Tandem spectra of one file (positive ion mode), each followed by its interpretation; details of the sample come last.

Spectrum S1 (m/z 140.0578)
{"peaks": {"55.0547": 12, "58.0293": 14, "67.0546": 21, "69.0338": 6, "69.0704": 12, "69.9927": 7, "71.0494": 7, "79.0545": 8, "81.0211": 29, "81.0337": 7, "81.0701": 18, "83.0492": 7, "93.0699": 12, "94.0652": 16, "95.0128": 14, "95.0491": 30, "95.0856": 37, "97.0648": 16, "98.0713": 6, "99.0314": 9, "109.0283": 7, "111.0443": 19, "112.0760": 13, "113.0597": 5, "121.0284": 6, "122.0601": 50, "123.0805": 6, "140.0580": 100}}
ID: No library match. No formula scored well. By mass alone: 111.0443 C6H7O2+, 95.0491 C6H7O+, 95.0128 C5H3O2+, 94.0652 C6H8N+, 83.0492 C5H7O+, 81.0337 C5H5O+, 71.0494 C4H7O+, 69.0338 C4H5O+, 67.0546 C5H7+. It comes off at 16 s.

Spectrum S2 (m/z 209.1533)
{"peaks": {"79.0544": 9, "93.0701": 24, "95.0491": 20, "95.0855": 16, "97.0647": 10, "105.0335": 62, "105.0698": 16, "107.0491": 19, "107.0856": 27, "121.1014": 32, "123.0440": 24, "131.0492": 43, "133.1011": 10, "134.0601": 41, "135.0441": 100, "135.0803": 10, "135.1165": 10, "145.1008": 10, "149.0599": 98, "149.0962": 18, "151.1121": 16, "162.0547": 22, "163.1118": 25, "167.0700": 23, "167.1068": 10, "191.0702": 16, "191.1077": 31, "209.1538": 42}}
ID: Composition C13H21O2+; not identified further. This scan alone may not settle the call. It comes off at 9 s.

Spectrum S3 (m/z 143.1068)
{"peaks": {"55.0184": [12, "C3H3O+ (C5H12O lost)"], "55.0548": [81, "C4H7+ (C4H8O2 lost)"], "57.0705": [22, "C4H9+ (C4H6O2 lost)"], "67.0547": [5, "C5H7+ (C3H8O2 lost)"], "69.0339": [16, "C4H5O+ (C4H10O lost)"], "69.0702": [100, "C5H9+ (C3H6O2 lost)"], "71.0496": [22, "C4H7O+ (C4H8O lost)"], "71.0859": [53, "C5H11+ (C3H4O2 lost)"], "72.0811": 7, "73.0287": [36, "C3H5O2+ (C5H10 lost)"], "73.0651": [7, "C4H9O+ (C4H6O lost)"], "79.0546": [23, "C6H7+ (C2H8O2 lost)"], "81.0701": [19, "C6H9+ (C2H6O2 lost)"], "83.0494": [14, "C5H7O+ (C3H8O lost)"], "83.0857": [83, "C6H11+ (C2H4O2 lost)"], "85.0650": [15, "C5H9O+ (C3H6O lost)"], "97.0284": 5, "97.0648": [40, "C6H9O+ (C2H6O lost)"], "97.1012": [71, "C7H13+ (CH2O2 lost)"], "98.0600": 7, "98.0714": 5, "100.0759": 5, "107.0854": [23, "C8H11+ (2 H2O lost)"], "114.0914": 24, "125.0235": 12, "125.0600": 7, "125.0964": [22, "C8H13O+ (H2O lost)"], "143.1070": [21, "precursor"]}}
ID: C8H15O2+; most likely C8H14O2 as [M+H]+. No structure assigned. Confidence 0.81. It comes off at 17 s.
Chance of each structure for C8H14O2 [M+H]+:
  0.10 CCCC1CCCC(=O)O1
  0.90 not listed

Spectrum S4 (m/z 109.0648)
{"peaks": {"55.0548": [4, "C4H7+ (C3H2O lost)"], "56.0136": 12, "65.0391": [3, "C5H5+ (C2H4O lost)"], "67.0294": 70, "67.0546": [43, "C5H7+ (C2H2O lost)"], "68.0329": 5, "69.0212": 5, "79.0545": [16, "C6H7+ (CH2O lost)"], "80.0578": 12, "81.0337": [11, "C5H5O+ (C2H4 lost)"], "81.0701": [36, "C6H9+ (CO lost)"], "83.0607": 4, "91.0544": [14, "C7H7+ (H2O lost)"], "93.0449": 4, "94.0413": [15, "C6H6O+•"], "107.0492": 20, "109.0649": [100, "precursor"]}}
ID: Composition C7H9O+; not identified further. May be an in-source fragment. Confidence 1.00. It comes off at 12 s.

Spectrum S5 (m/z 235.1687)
{"peaks": {"57.0704": [23, "C4H9+"], "67.0546": [5, "C5H7+"], "81.0699": [8, "C6H9+"], "83.0858": [4, "C6H11+"], "88.0217": 6, "91.0542": [8, "C7H7+"], "93.0698": [5, "C7H9+"], "95.0857": [8, "C7H11+"], "100.0390": 19, "105.0339": [3, "C7H5O+"], "107.0487": [3, "C7H7O+"], "109.1013": [6, "C8H13+"], "119.0857": [3, "C9H11+"], "133.1008": [4, "C10H13+"], "135.0807": [6, "C9H11O+"], "137.0967": [4, "C9H13O+ (C6H10O lost)"], "148.0764": 4, "161.0603": 4, "167.1383": 3, "175.1116": [6, "C12H15O+ (C3H8O lost)"], "179.1067": [19, "C11H15O2+ (C4H8 lost)"], "189.1283": [7, "C13H17O+ (C2H6O lost)"], "194.0448": 4, "217.0876": 4, "235.1692": [100, "precursor"]}}
ID: C15H23O2+; most likely C15H22O2 as [M+H]+. No structure assigned. Confidence 0.89. It comes off at 18 s.
Chance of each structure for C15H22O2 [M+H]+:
  0.26 3,5-Ditert-butyl-4-hydroxybenzaldehyde, CC(C)(C)c1cc(C=O)cc(C(C)(C)C)c1O
  0.06 3,5-Di-tert-butylsalicylaldehyde, CC(C)(C)c1cc(C=O)c(O)c(C(C)(C)C)c1
  0.04 1,3,5-Cadinatriene-3,8-diol, Cc1cc2c(cc1O)C(C)CC(O)C2C(C)C
  0.64 not listed

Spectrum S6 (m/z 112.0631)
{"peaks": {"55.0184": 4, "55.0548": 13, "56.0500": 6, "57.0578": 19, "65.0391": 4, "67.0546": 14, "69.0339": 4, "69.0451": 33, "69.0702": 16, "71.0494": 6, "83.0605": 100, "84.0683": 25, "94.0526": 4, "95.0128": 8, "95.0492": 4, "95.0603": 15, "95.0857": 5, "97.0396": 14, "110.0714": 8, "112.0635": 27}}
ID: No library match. No formula scored well. Losses from the precursor: CO to 84.0683. By mass alone: 97.0396 C4H5N2O+, 95.0603 C5H7N2+, 83.0605 C4H7N2+, 71.0494 C4H7O+, 69.0451 C3H5N2+, 67.0546 C5H7+, 56.0500 C3H6N+, 55.0548 C4H7+. It comes off at 4 s.

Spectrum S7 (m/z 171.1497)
{"peaks": {"55.0184": [9, "C3H3O+"], "55.0548": [53, "C4H7+"], "67.0546": [11, "C5H7+"], "69.0338": [6, "C4H5O+"], "69.0703": [30, "C5H9+"], "71.0495": [6, "C4H7O+"], "72.0447": [54, "C3H6NO+ (C6H13N lost)"], "73.0288": 12, "79.0544": [13, "C6H7+ (C3H12N2O lost)"], "81.0699": [12, "C6H9+ (C3H10N2O lost)"], "83.0494": [9, "C5H7O+ (C4H12N2 lost)"], "83.0857": [52, "C6H11+ (C3H8N2O lost)"], "89.0710": [82, "C3H9N2O+ (C6H10 lost)"], "93.0701": [10, "C7H9+ (C2H10N2O lost)"], "95.0857": [6, "C7H11+ (C2H8N2O lost)"], "97.0647": [15, "C6H9O+ (C3H10N2 lost)"], "97.1012": [42, "C7H13+ (C2H6N2O lost)"], "107.0856": [17, "C8H11+ (CH8N2O lost)"], "111.0439": 10, "111.0804": [6, "C7H11O+ (C2H8N2 lost)"], "125.0601": 10, "125.0962": [17, "C8H13O+ (CH6N2 lost)"], "126.0914": [8, "C7H12NO+ (C2H7N lost)"], "135.1169": 7, "139.0389": 5, "153.0912": 7, "153.1278": 5, "171.1493": [100, "precursor"]}}
ID: Tentative composition C9H19N2O+. Confidence 0.55. It comes off at 14 s.

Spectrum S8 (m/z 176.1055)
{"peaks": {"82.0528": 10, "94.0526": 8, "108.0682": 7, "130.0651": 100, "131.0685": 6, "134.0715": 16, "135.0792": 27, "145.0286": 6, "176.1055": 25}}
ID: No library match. No formula scored well. By mass alone: 134.0715 C7H8N3+, 130.0651 C9H8N+. Commonly read as 130.0651 (indole methylene), though other structures fit. It comes off at 21 s.

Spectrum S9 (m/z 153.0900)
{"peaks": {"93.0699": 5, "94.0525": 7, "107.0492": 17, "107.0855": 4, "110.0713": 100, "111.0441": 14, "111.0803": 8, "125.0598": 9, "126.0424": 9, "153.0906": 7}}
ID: Composition C9H13O2+; not identified further. It comes off at 15 s.

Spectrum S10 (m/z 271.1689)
{"peaks": {"57.0703": [6, "C4H9+"], "71.0494": [6, "C4H7O+"], "81.0700": [16, "C6H9+"], "93.0697": [7, "C7H9+"], "95.0856": [10, "C7H11+"], "105.0697": [6, "C8H9+"], "107.0490": [5, "C7H7O+"], "107.0854": [9, "C8H11+"], "109.1012": [7, "C8H13+"], "125.0962": [5, "C8H13O+"], "130.0500": 11, "133.0648": [66, "C9H9O+"], "157.0650": [67, "C11H9O+"], "159.0807": [54, "C11H11O+"], "183.0806": [9, "C13H11O+ (C5H12O lost)"], "185.0974": 5, "197.0960": [31, "C14H13O+ (C4H10O lost)"], "201.1268": [12, "C14H17O+ (C4H6O lost)"], "211.1112": [8, "C15H15O+ (C3H8O lost)"], "213.1276": [13, "C15H17O+ (C3H6O lost)"], "227.1429": [9, "C16H19O+ (C2H4O lost)"], "253.1586": [100, "C18H21O+ (H2O lost)"], "253.1928": 7, "254.1617": 10, "271.1685": [42, "precursor"]}}
ID: Likely Estrone, CC12CCC3c4ccc(O)cc4CCC3C1CCC2=O or a close isomer (C18H22O2, [M+H]+). Class: Steroids and steroid derivatives. Confidence 0.80. It comes off at 15 s.
Chance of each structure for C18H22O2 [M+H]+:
  0.26 Estrone, CC12CCC3c4ccc(O)cc4CCC3C1CCC2=O
  0.05 CC12CCC(=O)C1C1CCc3cc(O)ccc3C1CC2
  0.03 CC12CCC3c4ccc(O)cc4CCC3C1CC(=O)C2
  0.03 CC12CCC3c4ccc(O)cc4CCC3C1CC1OC12
  0.63 not listed

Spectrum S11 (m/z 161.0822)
{"peaks": {"54.0344": [11, "C3H4N+"], "66.0342": [4, "C4H4N+ (C4H5N3 lost)"], "67.0294": [6, "C3H3N2+ (C5H6N2 lost)"], "68.0499": [34, "C4H6N+ (C4H3N3 lost)"], "69.0451": [8, "C3H5N2+ (C5H4N2 lost)"], "79.0293": [14, "C4H3N2+ (C4H6N2 lost)"], "92.0495": [12, "C6H6N+ (C2H3N3 lost)"], "93.0448": [65, "C5H5N2+ (C3H4N2 lost)"], "95.0605": [20, "C5H7N2+ (C3H2N2 lost)"], "96.0445": 26, "105.0336": 41, "107.0604": [6, "C6H7N2+ (C2H2N2 lost)"], "108.0557": [7, "C5H6N3+ (C3H3N lost)"], "111.0555": 10, "118.0652": 6, "119.0605": [20, "C7H7N2+ (CH2N2 lost)"], "120.0557": [93, "C6H6N3+ (C2H3N lost)"], "121.0638": [27, "C6H7N3+•"], "134.0602": 7, "134.0714": [20, "C7H8N3+ (HCN lost)"], "136.0505": 4, "161.0824": [100, "precursor"]}}
ID: Tentative composition C8H9N4+. Confidence 0.78. It comes off at 2 s.

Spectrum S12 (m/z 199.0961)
{"peaks": {"55.0548": [22, "C4H7+"], "57.0704": [15, "C4H9+"], "69.0702": [37, "C5H9+"], "74.0967": 100, "79.0544": [7, "C6H7+"], "81.0700": [17, "C6H9+"], "83.0855": [31, "C6H11+"], "85.0284": [12, "C4H5O2+"], "93.0700": [20, "C7H9+"], "95.0492": [40, "C6H7O+"], "95.0854": [15, "C7H11+"], "97.0647": [13, "C6H9O+"], "97.1014": [22, "C7H13+"], "100.0756": 28, "107.0858": [21, "C8H11+ (C2H4O4 lost)"], "109.0650": [7, "C7H9O+ (C3H6O3 lost)"], "111.0806": [12, "C7H11O+ (C3H4O3 lost)"], "121.1012": [6, "C9H13+ (CH2O4 lost)"], "123.0440": [19, "C7H7O2+ (C3H8O2 lost)"], "125.0962": [7, "C8H13O+ (C2H2O3 lost)"], "135.0809": [24, "C9H11O+ (CH2O2 + H2O lost)"], "139.0753": [12, "C8H11O2+ (C2H4O2 lost)"], "140.0466": [90, "C7H8O3+•"], "153.0912": [21, "C9H13O2+ (CH2O2 lost)"], "155.0709": [21, "C8H11O3+ (C2H4O lost)"], "163.0756": [7, "C10H11O2+ (2 H2O lost)"], "163.1481": 12, "181.0858": [22, "C10H13O3+ (H2O lost)"]}}
ID: C10H15O4+; most likely C10H14O4 as [M+H]+. No structure assigned. Confidence 0.92. It comes off at 9 s.

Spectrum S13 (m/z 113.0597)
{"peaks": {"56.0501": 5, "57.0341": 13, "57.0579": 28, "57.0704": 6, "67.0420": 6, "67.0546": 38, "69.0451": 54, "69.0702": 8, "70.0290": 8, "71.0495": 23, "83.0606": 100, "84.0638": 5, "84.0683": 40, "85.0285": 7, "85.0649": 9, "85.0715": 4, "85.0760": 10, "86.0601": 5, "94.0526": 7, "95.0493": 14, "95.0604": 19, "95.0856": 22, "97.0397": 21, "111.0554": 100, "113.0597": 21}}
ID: C6H9O2+; most likely C6H8O2 as [M+H]+. No structure assigned. Much of the strong signal is not assigned to this ion. It comes off at 19 s.

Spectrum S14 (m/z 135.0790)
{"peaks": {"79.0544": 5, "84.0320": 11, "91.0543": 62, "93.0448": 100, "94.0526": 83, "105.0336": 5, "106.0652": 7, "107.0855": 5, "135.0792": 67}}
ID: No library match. No formula scored well. By mass alone: 106.0652 C7H8N+, 93.0448 C5H5N2+, 91.0543 C7H7+, 79.0544 C6H7+. Commonly read as 91.0543 (benzyl or tropylium), though other structures fit. It comes off at 3 s.

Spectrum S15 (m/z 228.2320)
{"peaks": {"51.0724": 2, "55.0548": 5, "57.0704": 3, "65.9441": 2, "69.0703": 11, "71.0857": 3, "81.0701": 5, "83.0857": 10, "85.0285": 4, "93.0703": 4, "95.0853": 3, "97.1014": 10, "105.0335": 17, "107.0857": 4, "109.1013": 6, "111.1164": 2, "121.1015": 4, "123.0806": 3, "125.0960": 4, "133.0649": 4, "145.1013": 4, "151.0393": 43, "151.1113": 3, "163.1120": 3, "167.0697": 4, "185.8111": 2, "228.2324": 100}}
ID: Composition C14H30NO+; not identified further. This scan alone may not settle the call. It comes off at 11 s.

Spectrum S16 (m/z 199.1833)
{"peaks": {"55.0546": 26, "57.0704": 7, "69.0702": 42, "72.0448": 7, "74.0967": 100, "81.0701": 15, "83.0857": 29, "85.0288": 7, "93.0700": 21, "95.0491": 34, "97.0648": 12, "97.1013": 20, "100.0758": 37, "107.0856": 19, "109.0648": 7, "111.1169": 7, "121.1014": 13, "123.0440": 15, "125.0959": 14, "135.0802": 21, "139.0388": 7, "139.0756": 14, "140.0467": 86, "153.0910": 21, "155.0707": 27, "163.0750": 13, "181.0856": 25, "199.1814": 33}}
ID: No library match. No formula scored well. It comes off at 12 s.

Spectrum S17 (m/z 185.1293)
{"peaks": {"55.0548": [8, "C4H7+"], "57.0705": [4, "C4H9+"], "69.0703": [12, "C5H9+"], "79.0546": [5, "C6H7+"], "81.0698": [7, "C6H9+"], "83.0857": [19, "C6H11+"], "93.0700": [6, "C7H9+ (C2H8N2O2 lost)"], "95.0857": [4, "C7H11+ (C2H6N2O2 lost)"], "97.0649": [4, "C6H9O+ (C3H8N2O lost)"], "97.1013": [6, "C7H13+ (C2H4N2O2 lost)"], "98.0601": [4, "C5H8NO+ (C4H9NO lost)"], "100.0759": [6, "C5H10NO+ (C4H7NO lost)"], "107.0857": [5, "C8H11+ (CH6N2O2 lost)"], "109.0648": [9, "C7H9O+ (C2H8N2O lost)"], "121.1013": 8, "125.0596": [10, "C7H9O2+ (C2H8N2 lost)"], "125.1074": [28, "C7H13N2+ (C2H4O2 lost)"], "126.0914": [100, "C7H12NO+ (C2H5NO lost)"], "139.1118": 4, "143.1180": [13, "C7H15N2O+ (C2H2O lost)"], "153.0548": 11, "170.0576": 15, "185.1286": [24, "precursor"]}}
ID: C9H17N2O2+; most likely C9H16N2O2 as [M+H]+. No structure assigned. Confidence 0.81. It comes off at 16 s.
Chance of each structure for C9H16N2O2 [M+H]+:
  0.35 N-[3-(2-oxopyrrolidin-1-yl)propyl]acetamide, CC(=O)NCCCN1CCCC1=O
  0.65 not listed

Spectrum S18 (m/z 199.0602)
{"peaks": {"55.0548": [22, "C4H7+"], "57.0705": 13, "69.0703": [38, "C5H9+"], "71.0495": [7, "C4H7O+"], "71.0860": 7, "74.0967": 100, "81.0700": [12, "C6H9+"], "83.0856": [33, "C6H11+"], "93.0699": [18, "C7H9+"], "95.0490": [39, "C6H7O+"], "97.0650": [14, "C6H9O+"], "97.1012": 13, "99.0441": [6, "C5H7O2+"], "100.0758": 38, "107.0858": 17, "111.0803": [12, "C7H11O+ (C2O4 lost)"], "121.1010": 7, "123.0444": [25, "C7H7O2+ (C2H4O3 lost)"], "135.0805": 19, "135.1166": 7, "139.0388": [7, "C7H7O3+ (C2H4O2 lost)"], "139.0752": 14, "140.0468": [97, "C7H8O3+•"], "153.0912": 18, "155.0703": [29, "C8H11O3+ (CO2 lost)"], "163.0746": 7, "181.0859": 27, "181.1221": 6}}
ID: C9H11O5+; most likely C9H10O5 as [M+H]+. No structure assigned. Class: Benzene and substituted derivatives. Confidence 0.99. It comes off at 10 s.
Chance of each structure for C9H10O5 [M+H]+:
  0.23 Syringic acid, COc1cc(C(=O)O)cc(OC)c1O
  0.16 3-Hydroxy-4,5-dimethoxybenzoic acid, COc1cc(C(=O)O)cc(O)c1OC
  0.61 not listed

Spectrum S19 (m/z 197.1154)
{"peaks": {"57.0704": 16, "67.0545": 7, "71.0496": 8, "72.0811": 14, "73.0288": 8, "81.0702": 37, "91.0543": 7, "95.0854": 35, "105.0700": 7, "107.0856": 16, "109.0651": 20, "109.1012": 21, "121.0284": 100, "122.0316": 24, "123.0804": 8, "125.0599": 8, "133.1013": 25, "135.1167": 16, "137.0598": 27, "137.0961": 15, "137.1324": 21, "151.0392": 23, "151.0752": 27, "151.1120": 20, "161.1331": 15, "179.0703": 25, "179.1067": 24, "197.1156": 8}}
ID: Tentative composition C9H18NaO3+. This ion alone may not settle the call. Much of the strong signal is not assigned to this ion. It comes off at 20 s.

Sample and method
Species: Homo sapiens
MS platform: Q Exactive
Study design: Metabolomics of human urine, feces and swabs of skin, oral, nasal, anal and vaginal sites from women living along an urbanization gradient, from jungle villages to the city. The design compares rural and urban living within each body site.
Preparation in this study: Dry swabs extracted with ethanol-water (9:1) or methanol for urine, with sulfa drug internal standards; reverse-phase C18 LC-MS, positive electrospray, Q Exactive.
Clinical group: healthy
Material: urine
Extract: methanol
Method: C18 positive ESI, Q Exactive
Title: Amerindians UrbanizationGradient
Keywords: feces, urine, skin, urban
